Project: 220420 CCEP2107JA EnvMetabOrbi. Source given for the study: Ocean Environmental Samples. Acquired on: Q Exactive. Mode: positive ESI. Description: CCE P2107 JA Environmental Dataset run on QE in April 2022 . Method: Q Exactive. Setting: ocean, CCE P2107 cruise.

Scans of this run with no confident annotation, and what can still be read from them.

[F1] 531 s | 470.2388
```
mz 269.1174 intensity 39
mz 283.1332 intensity 49
mz 297.1488 intensity 39
mz 301.1437 intensity 50
mz 311.1279 intensity 48
mz 315.1596 intensity 39
mz 325.1438 intensity 38 C20H21O4+
mz 329.1382 intensity 56
mz 343.1545 intensity 73 C20H23O5+
mz 357.1708 intensity 37 C21H25O5+
mz 361.1654 intensity 68 C20H25O6+
mz 371.1489 intensity 48 C21H23O6+ (loss of C2H13NO3)
mz 375.1808 intensity 56 C21H27O6+ (loss of C2H9NO3)
mz 389.1595 intensity 70 C21H25O7+ (loss of C2H11NO2)
mz 393.1949 intensity 41
mz 403.1727 intensity 66
mz 421.1885 intensity 100
mz 435.1994 intensity 38
```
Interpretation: Likely formula C23H32O9 ([M+NH4]+, ion C23H36NO9+).

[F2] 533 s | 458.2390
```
mz 215.1072 intensity 40 C14H15O2+
mz 229.1228 intensity 49 C15H17O2+
mz 243.1384 intensity 37 C16H19O2+
mz 257.1169 intensity 56
mz 271.1328 intensity 56
mz 285.1124 intensity 39
mz 289.1437 intensity 53
mz 299.1281 intensity 66
mz 313.1435 intensity 38 C19H21O4+
mz 317.1391 intensity 66
mz 331.1538 intensity 76 C19H23O5+
mz 345.1341 intensity 52 C19H21O6+
mz 349.1651 intensity 65 C19H25O6+
mz 359.1490 intensity 67 C20H23O6+ (loss of C2H13NO3)
mz 363.1844 intensity 53
mz 377.1599 intensity 81 C20H25O7+ (loss of C2H11NO2)
mz 391.1758 intensity 66 C21H27O7+ (loss of CH9NO2)
mz 409.1912 intensity 100
```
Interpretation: Likely formula C22H32O9 ([M+NH4]+, ion C22H36NO9+).

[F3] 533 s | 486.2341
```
mz 229.1229 intensity 38 C15H17O2+
mz 257.1170 intensity 48 C16H17O3+
mz 285.1119 intensity 44
mz 299.1278 intensity 56
mz 313.1435 intensity 37
mz 317.1387 intensity 53
mz 327.1226 intensity 46
mz 331.1544 intensity 46
mz 345.1335 intensity 55
mz 359.1485 intensity 57 C20H23O6+
mz 363.1437 intensity 37
mz 377.1601 intensity 70 C20H25O7+
mz 387.1394 intensity 38
mz 391.1749 intensity 45 C21H27O7+ (loss of C2H9NO3)
mz 405.1503 intensity 70
mz 409.1865 intensity 41 C21H29O8+ (loss of C2H7NO2)
mz 419.1621 intensity 61
mz 437.1785 intensity 100
```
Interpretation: Likely formula C23H32O10 ([M+NH4]+, ion C23H36NO10+).

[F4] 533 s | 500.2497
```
mz 109.0650 intensity 47 C7H9O+
mz 119.0854 intensity 41 C9H11+
mz 123.0805 intensity 40 C8H11O+
mz 149.0961 intensity 40 C10H13O+
mz 271.1329 intensity 42 C17H19O3+
mz 299.1282 intensity 51
mz 313.1436 intensity 59
mz 317.1386 intensity 39
mz 341.1385 intensity 49
mz 359.1491 intensity 64
mz 373.1650 intensity 74 C21H25O6+
mz 391.1774 intensity 65
mz 401.1577 intensity 52
mz 405.1933 intensity 40
mz 419.1705 intensity 76 C22H27O8+ (loss of C2H11NO2)
mz 433.1865 intensity 53 C23H29O8+ (loss of CH9NO2)
mz 451.2022 intensity 100
mz 465.2158 intensity 39
```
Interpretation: Tentative composition C24H38NO10+.

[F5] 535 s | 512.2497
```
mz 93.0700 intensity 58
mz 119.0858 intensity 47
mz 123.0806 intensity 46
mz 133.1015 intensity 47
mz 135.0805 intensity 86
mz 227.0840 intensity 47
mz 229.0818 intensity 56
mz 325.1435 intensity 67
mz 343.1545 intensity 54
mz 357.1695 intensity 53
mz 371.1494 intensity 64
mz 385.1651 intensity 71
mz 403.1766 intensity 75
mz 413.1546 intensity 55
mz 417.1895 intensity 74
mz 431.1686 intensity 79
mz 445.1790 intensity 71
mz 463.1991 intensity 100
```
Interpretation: Composition C25H38NO10+; not identified further. A better scan would help confirm this.

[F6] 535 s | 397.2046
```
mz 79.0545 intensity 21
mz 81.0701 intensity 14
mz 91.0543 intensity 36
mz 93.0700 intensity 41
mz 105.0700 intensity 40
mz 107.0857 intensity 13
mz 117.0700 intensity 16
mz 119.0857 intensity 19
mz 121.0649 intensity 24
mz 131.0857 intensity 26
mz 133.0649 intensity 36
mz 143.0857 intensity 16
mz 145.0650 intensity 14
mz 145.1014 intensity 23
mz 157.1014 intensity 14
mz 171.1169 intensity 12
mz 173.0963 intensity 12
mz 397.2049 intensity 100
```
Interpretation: Formula candidates: C21H33O5S+ 0.71; C24H30ClN2O+ 0.22. Top candidate: [M+H]+ of C21H32O5S. Under C21H33O5S+: main product ions: 173.0963 C12H13O+, 171.1169 C13H15+, 157.1014 C12H13+, 145.1014 C11H13+, 145.0650 C10H9O+, 143.0857 C11H11+, 133.0649 C9H9O+, 131.0857 C10H11+, 121.0649 C8H9O+, 119.0857 C9H11+, 117.0700 C9H9+, 107.0857 C8H11+, 105.0700 C8H9+, 93.0700 C7H9+, 91.0543 C7H7+, 81.0701 C6H9+, 79.0545 C6H7+.

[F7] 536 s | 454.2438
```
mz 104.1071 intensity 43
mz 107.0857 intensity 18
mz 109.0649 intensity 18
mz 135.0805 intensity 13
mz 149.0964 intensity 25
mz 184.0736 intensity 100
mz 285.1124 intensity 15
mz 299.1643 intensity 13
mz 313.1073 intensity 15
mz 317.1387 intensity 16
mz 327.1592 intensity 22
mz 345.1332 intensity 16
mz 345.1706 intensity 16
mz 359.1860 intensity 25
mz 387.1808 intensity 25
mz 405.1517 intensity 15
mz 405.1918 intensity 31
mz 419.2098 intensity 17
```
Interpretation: Fragments with one fitting formula: 149.0964 C10H13O+, 135.0805 C9H11O+, 109.0649 C7H9O+, 107.0857 C8H11+, 104.1071 C5H14NO+. Possible markers: 104.1071 (choline). Formula candidates: C23H36NO8+ 0.48.

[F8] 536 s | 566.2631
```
mz 81.0701 intensity 22 C6H9+
mz 91.0543 intensity 39 C7H7+
mz 93.0700 intensity 21 C7H9+
mz 105.0699 intensity 31 C8H9+
mz 107.0856 intensity 16 C8H11+
mz 119.0856 intensity 35 C9H11+
mz 121.1012 intensity 44 C9H13+
mz 131.0856 intensity 41 C10H11+
mz 133.1012 intensity 88 C10H13+
mz 135.1169 intensity 30 C10H15+
mz 145.1013 intensity 32 C11H13+
mz 147.1169 intensity 65 C11H15+
mz 157.1014 intensity 19 C12H13+
mz 171.1169 intensity 36 C13H15+
mz 203.1796 intensity 17 C15H23+
mz 213.1639 intensity 100 C16H21+
mz 231.1745 intensity 82 C16H23O+
mz 323.2220 intensity 21 C19H31O4+
```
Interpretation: Tentatively the lipid SQMG 16:4 (C25H40O11S, [M+NH4]+).

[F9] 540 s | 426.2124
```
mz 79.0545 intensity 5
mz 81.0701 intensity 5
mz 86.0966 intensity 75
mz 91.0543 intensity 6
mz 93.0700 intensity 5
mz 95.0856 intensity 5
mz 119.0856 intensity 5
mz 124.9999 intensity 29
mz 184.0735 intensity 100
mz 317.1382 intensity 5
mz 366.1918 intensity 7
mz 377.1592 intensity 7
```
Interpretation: Formula candidates: C21H32NO8+ 0.72. Under C21H32NO8+: main product ions: 377.1592 C20H25O7+, 366.1918 C19H28NO6+, 317.1382 C18H21O5+, 119.0856 C9H11+, 95.0856 C7H11+, 93.0700 C7H9+, 91.0543 C7H7+, 81.0701 C6H9+, 79.0545 C6H7+.

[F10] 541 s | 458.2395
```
mz 109.0650 intensity 39 C7H9O+
mz 119.0857 intensity 40 C9H11+
mz 201.0911 intensity 54 C13H13O2+
mz 229.1231 intensity 39 C15H17O2+
mz 257.1175 intensity 52
mz 271.1329 intensity 50
mz 285.1124 intensity 39
mz 289.1438 intensity 52
mz 299.1277 intensity 46
mz 313.1433 intensity 38 C19H21O4+
mz 317.1385 intensity 64
mz 331.1543 intensity 65 C19H23O5+
mz 349.1650 intensity 58 C19H25O6+
mz 359.1485 intensity 49 C20H23O6+ (loss of C2H13NO3)
mz 363.1812 intensity 45 C20H27O6+ (loss of C2H9NO3)
mz 377.1599 intensity 83 C20H25O7+ (loss of C2H11NO2)
mz 391.1744 intensity 61
mz 409.1892 intensity 100
```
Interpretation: Likely formula C22H32O9 ([M+NH4]+, ion C22H36NO9+).

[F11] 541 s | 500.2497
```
mz 107.0857 intensity 52 C8H11+
mz 109.0649 intensity 64 C7H9O+
mz 119.0858 intensity 55 C9H11+
mz 123.0802 intensity 46 C8H11O+
mz 131.0856 intensity 49 C10H11+
mz 145.1015 intensity 44 C11H13+
mz 149.0961 intensity 50 C10H13O+
mz 313.1435 intensity 53
mz 331.1546 intensity 70
mz 341.1384 intensity 62
mz 359.1489 intensity 65
mz 373.1648 intensity 68 C21H25O6+
mz 391.1782 intensity 57
mz 401.1573 intensity 48
mz 405.1939 intensity 60
mz 419.1672 intensity 62
mz 433.1845 intensity 64
mz 451.2020 intensity 100
```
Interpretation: Likely formula C24H34O10 ([M+NH4]+, ion C24H38NO10+).

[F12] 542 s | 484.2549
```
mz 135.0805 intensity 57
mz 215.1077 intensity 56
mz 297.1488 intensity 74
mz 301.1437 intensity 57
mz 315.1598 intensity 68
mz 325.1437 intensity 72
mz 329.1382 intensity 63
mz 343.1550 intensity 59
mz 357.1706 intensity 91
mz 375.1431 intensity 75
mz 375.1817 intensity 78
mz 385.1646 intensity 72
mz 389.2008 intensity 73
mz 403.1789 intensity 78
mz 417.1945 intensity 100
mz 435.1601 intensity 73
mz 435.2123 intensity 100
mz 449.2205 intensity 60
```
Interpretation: Composition C24H38NO9+; not identified further.

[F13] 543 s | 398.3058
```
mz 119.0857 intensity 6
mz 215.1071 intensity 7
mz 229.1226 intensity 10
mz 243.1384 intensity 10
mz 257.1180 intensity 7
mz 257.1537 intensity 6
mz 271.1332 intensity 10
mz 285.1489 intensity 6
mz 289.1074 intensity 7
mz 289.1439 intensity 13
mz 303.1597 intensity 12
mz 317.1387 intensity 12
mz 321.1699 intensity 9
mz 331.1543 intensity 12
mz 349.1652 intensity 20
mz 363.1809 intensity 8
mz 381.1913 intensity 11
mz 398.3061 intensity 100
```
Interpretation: Fragments with one fitting formula: 119.0857 C9H11+.

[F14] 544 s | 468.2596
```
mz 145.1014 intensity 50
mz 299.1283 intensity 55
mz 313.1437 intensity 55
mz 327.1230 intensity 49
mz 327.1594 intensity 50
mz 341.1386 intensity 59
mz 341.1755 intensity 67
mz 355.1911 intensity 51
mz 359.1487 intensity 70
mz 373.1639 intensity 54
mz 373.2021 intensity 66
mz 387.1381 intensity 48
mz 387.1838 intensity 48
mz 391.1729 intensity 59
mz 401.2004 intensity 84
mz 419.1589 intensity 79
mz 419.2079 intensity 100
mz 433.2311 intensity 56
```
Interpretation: Likely formula C24H34O8 ([M+NH4]+, ion C24H38NO8+).

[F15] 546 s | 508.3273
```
mz 86.0966 intensity 4 C5H12N+
mz 104.1071 intensity 100 C5H14NO+
mz 132.1021 intensity 23 C6H14NO2+
mz 178.1076 intensity 5 C7H16NO4+
mz 508.3279 intensity 69 C28H46NO7+ precursor
```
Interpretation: [M+H]+ of C28H45NO7; a weak lead is CCC=CCC=CCC=CCC=CCC=CCC(=O)OCC(O)COC(OCC[N+](C)(C)C)C(=O)[O-] or something close to it.
Possible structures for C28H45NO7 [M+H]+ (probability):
CCC=CCC=CCC=CCC=CCC=CCC(=O)OCC(O)COC(OCC[N+](C)(C)C)C(=O)[O-] 68%
none of these 32%
